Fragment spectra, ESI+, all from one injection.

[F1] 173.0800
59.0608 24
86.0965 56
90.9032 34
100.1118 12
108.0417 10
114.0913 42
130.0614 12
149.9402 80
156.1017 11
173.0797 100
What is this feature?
No annotation. RT = 9.3 min

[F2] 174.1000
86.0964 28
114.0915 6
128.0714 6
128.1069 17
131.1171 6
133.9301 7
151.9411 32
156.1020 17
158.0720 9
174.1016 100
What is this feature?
Fragments with one fitting formula: 128.1069 C7H14NO+, 114.0915 C6H12NO+. RT = 9.5 min

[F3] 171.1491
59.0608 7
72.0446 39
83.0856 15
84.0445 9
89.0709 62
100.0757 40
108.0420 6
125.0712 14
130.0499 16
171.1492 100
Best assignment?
[M+H]+ of C9H18N2O; a weak lead is 3-Cyclohexyl-1,1-dimethylurea, CN(C)C(=O)NC1CCCCC1 or something close to it. RT = 9.3 min.
Ranked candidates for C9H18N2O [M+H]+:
  3-Cyclohexyl-1,1-dimethylurea, CN(C)C(=O)NC1CCCCC1, p=0.44
  something else, p=0.56
Peak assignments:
  59.0608 = C2H7N2+
  72.0446 = C3H6NO+ (loss of C6H13N)
  83.0856 = C6H11+ (loss of C3H8N2O)
  84.0445 = C4H6NO+ (loss of C5H13N)
  89.0709 = C3H9N2O+ (loss of C6H10)
  100.0757 = C5H10NO+ (loss of C4H9N)
  171.1492 = C9H19N2O+ (precursor)

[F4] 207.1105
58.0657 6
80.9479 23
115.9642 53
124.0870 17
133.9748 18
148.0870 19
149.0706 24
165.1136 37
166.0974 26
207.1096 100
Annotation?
Fragments with one fitting formula: 166.0974 C8H12N3O+, 165.1136 C8H13N4+, 148.0870 C8H10N3+, 58.0657 C3H8N+. RT = 9.4 min

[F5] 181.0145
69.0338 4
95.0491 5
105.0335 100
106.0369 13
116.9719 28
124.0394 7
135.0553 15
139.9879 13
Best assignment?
Likely inorganic or metal-containing ion. This scan alone may not settle the call. RT = 9.4 min

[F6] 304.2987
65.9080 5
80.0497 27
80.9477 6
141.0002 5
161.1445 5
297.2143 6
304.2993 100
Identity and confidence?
Best ion formula, uncertain: C21H38N+. Likely class: Pyridines and derivatives. RT = 9.2 min.
Peak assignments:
  80.0497 = C5H6N+
  304.2993 = C21H38N+ (precursor)

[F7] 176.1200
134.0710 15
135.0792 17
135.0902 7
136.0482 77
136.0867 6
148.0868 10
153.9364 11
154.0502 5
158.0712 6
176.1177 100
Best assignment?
Fragments with one fitting formula: 148.0868 C8H10N3+, 136.0867 C7H10N3+. RT = 9.4 min

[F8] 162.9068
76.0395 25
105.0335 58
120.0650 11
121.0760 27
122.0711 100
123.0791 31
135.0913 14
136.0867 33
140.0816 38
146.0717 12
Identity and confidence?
Unassigned. RT = 9.3 min

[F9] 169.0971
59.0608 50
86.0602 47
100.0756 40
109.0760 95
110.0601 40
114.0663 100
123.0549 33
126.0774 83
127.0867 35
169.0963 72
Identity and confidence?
Likely formula C8H12N2O2 ([M+H]+, ion C8H13N2O2+). RT = 9.3 min.
Ranked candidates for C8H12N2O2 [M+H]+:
  N-(3-aminopropyl)furan-2-carboxamide, NCCCNC(=O)c1ccco1, p=0.49
  something else, p=0.51
Peak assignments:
  59.0608 = C2H7N2+
  86.0602 = C4H8NO+ (loss of C4H5NO)
  100.0756 = C5H10NO+ (loss of C3H3NO)
  109.0760 = C6H9N2+ (loss of C2H4O2)
  110.0601 = C6H8NO+ (loss of C2H5NO)
  123.0549 = C6H7N2O+ (loss of C2H6O)
  127.0867 = C6H11N2O+ (loss of C2H2O)
  169.0963 = C8H13N2O2+ (precursor)

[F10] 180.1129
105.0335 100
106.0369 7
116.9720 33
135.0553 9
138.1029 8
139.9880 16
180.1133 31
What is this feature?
Likely formula C9H13N3O ([M+H]+, ion C9H14N3O+). RT = 9.6 min.
Peak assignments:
  105.0335 = C7H5O+ (loss of C2H9N3)
  135.0553 = C7H7N2O+ (loss of C2H7N)
  138.1029 = C7H12N3+ (loss of C2H2O)
  180.1133 = C9H14N3O+ (precursor)

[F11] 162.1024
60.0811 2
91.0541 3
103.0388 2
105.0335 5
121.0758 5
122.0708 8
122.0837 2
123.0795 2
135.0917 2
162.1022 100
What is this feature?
Best ion formula, uncertain: C9H12N3+. RT = 9.5 min.
Peak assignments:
  91.0541 = C7H7+ (loss of C2H5N3)
  121.0758 = C7H9N2+ (loss of C2H3N)
  122.0708 = C6H8N3+ (loss of C3H4)
  122.0837 = C7H10N2+•
  123.0795 = C6H9N3+•
  135.0917 = C8H11N2+ (loss of HCN)
  162.1022 = C9H12N3+ (precursor)

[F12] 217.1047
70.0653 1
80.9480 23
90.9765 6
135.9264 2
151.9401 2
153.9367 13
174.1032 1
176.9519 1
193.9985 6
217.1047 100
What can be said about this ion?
Likely inorganic or metal-containing ion. RT = 9.4 min

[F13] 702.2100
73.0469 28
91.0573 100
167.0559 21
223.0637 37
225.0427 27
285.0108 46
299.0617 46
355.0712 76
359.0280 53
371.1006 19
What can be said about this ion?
Likely siloxane background ion. RT = 9.1 min

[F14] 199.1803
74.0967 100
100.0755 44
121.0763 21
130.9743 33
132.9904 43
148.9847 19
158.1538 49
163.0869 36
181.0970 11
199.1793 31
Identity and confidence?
Best ion formula, uncertain: C11H23N2O+. Likely class: Organic carbonic acids and derivatives. RT = 9.2 min.
Peak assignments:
  74.0967 = C4H12N+
  100.0755 = C5H10NO+ (loss of C6H13N)
  158.1538 = C9H20NO+ (loss of C2H3N)
  199.1793 = C11H23N2O+ (precursor)

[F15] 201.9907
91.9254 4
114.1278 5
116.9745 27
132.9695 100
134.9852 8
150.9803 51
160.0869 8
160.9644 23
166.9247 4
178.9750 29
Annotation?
Likely inorganic or metal-containing ion. RT = 9.5 min

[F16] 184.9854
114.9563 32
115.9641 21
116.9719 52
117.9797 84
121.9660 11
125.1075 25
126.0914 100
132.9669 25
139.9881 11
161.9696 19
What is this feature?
Likely inorganic or metal-containing ion. RT = 9.6 min

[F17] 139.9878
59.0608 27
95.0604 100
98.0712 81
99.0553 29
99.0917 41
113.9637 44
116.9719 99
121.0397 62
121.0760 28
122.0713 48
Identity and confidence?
Unknown. RT = 9.3 min

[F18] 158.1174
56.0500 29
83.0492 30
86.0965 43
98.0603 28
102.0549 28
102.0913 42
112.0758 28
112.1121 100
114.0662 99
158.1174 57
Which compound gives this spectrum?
Likely formula C8H15NO2 ([M+H]+, ion C8H16NO2+). RT = 9.2 min.
Peak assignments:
  56.0500 = C3H6N+
  83.0492 = C5H7O+ (loss of C3H9NO)
  86.0965 = C5H12N+ (loss of C3H4O2)
  98.0603 = C5H8NO+ (loss of C3H8O)
  102.0549 = C4H8NO2+ (loss of C4H8)
  102.0913 = C5H12NO+ (loss of C3H4O)
  112.0758 = C6H10NO+ (loss of C2H6O)
  112.1121 = C7H14N+ (loss of CH2O2)
  158.1174 = C8H16NO2+ (precursor)

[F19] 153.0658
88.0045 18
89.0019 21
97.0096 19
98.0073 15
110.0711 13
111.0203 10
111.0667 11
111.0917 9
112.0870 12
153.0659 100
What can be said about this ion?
Likely formula C7H8N2O2 ([M+H]+, ion C7H9N2O2+). RT = 9.6 min

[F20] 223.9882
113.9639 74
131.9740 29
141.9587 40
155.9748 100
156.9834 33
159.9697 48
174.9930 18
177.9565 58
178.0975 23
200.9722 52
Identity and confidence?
Likely inorganic or metal-containing ion. RT = 9.3 min

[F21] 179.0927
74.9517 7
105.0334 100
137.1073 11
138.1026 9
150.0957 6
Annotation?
Best ion formula, uncertain: C8H11N4O+. This scan alone may not settle the call. RT = 9.8 min

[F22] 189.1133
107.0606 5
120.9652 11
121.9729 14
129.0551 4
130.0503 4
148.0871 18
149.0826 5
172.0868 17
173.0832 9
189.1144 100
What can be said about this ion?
Best ion formula, uncertain: C10H13N4+. RT = 9.1 min

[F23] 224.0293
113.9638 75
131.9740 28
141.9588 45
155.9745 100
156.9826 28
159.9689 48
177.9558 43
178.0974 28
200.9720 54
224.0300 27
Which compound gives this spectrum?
Likely inorganic or metal-containing ion. RT = 9.3 min

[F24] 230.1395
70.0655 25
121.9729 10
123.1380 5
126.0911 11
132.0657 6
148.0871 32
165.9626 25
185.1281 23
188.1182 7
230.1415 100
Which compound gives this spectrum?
Fragments with one fitting formula: 148.0871 C8H10N3+, 132.0657 C5H10NO3+, 126.0911 C7H12NO+, 70.0655 C4H8N+. Commonly read as 70.0655 (proline immonium), though other structures fit. RT = 9.4 min

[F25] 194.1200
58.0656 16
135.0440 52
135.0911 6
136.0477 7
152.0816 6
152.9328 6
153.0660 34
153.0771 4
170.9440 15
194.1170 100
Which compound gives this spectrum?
Likely formula C11H15NO2 ([M+H]+, ion C11H16NO2+). RT = 9.1 min

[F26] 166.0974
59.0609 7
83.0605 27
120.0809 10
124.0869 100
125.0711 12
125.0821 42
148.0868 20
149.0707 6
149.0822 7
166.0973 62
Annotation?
Likely formula C8H11N3O ([M+H]+, ion C8H12N3O+). RT = 9.4 min.
Ranked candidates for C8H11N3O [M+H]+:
  N-(2,5-dimethylpyrimidin-4-yl)acetamide, CC(=O)Nc1nc(C)ncc1C (in silico), p=0.09
  CC(=O)Nc1cnc(C)nc1C (in silico), p=0.04
  CC(=O)Nc1nc(C)cnc1C (in silico), p=0.04
  something else, p=0.83
Peak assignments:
  59.0609 = C2H7N2+
  83.0605 = C4H7N2+ (loss of C4H5NO)
  124.0869 = C6H10N3+ (loss of C2H2O)
  125.0711 = C6H9N2O+ (loss of C2H3N)
  148.0868 = C8H10N3+ (loss of H2O)
  149.0707 = C8H9N2O+ (loss of NH3)
  166.0973 = C8H12N3O+ (precursor)

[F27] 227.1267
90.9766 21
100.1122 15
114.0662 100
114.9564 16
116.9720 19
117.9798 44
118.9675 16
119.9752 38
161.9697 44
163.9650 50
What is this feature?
Likely inorganic or metal-containing ion. RT = 9.3 min

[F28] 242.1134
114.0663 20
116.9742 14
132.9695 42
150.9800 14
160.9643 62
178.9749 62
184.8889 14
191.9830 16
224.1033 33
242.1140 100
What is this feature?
Likely inorganic or metal-containing ion. RT = 9.2 min

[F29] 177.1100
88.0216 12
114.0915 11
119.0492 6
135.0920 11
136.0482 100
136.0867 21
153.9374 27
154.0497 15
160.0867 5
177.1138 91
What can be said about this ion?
Unknown. RT = 9.2 min

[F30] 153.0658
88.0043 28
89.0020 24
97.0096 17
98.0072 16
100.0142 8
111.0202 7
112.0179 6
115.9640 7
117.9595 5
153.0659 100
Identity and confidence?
Best ion formula, uncertain: C7H9N2O2+. RT = 9.1 min

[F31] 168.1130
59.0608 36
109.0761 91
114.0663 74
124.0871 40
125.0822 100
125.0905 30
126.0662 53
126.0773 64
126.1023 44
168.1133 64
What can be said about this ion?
Likely formula C8H13N3O ([M+H]+, ion C8H14N3O+). RT = 9.4 min.
Peak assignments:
  59.0608 = C2H7N2+
  109.0761 = C6H9N2+ (loss of C2H5NO)
  114.0663 = C4H8N3O+ (loss of C4H6)
  124.0871 = C6H10N3+ (loss of C2H4O)
  126.0662 = C5H8N3O+ (loss of C3H6)
  126.1023 = C6H12N3+ (loss of C2H2O)
  168.1133 = C8H14N3O+ (precursor)

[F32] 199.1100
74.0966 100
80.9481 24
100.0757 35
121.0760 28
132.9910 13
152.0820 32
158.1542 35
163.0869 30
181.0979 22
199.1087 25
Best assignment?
Likely formula C9H14N2O3 ([M+H]+, ion C9H15N2O3+). RT = 9.4 min.
Peak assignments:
  74.0966 = C4H12N+
  100.0757 = C5H10NO+ (loss of C4H5NO2)
  121.0760 = C7H9N2+ (loss of C2H6O3)
  163.0869 = C9H11N2O+ (loss of 2 H2O)
  181.0979 = C9H13N2O2+ (loss of H2O)
  199.1087 = C9H15N2O3+ (precursor)

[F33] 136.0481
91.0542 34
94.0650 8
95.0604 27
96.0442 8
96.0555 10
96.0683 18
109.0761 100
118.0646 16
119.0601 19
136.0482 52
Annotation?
Fragments with one fitting formula: 96.0555 C4H6N3+. RT = 9.3 min

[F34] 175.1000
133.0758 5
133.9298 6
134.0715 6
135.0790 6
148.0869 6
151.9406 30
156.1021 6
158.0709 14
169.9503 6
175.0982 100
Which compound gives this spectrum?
Likely formula C9H10N4 ([M+H]+, ion C9H11N4+). RT = 9.4 min

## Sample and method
Organism or sample type: Homo sapiens
Mass spectrometer: Q Exactive
Study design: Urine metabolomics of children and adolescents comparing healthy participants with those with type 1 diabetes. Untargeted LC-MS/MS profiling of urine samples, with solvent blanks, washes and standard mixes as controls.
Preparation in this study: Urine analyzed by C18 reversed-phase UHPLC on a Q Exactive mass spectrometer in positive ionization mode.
Method: C18 RP-UHPLC positive mode, Q Exactive
Material: urine
Clinical group: type 1 diabetes
Dataset: SEED Grants - - Urine
Keywords: GNPS, Urine, SEED Grants, Metabolomics
Repository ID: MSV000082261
